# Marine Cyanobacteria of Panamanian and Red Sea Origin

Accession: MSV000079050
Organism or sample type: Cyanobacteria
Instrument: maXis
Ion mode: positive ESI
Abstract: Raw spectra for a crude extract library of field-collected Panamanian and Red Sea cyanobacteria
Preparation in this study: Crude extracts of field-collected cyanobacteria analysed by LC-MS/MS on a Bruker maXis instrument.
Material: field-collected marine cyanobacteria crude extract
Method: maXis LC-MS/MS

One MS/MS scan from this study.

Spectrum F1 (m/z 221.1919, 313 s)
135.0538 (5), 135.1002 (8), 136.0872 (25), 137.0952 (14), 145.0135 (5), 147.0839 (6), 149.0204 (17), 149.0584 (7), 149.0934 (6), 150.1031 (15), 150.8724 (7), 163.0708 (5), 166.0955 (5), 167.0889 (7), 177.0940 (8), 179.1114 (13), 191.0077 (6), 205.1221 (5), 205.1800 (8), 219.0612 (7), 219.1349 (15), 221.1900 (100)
Ion formula probably C15H25O+. A better scan would help confirm this.
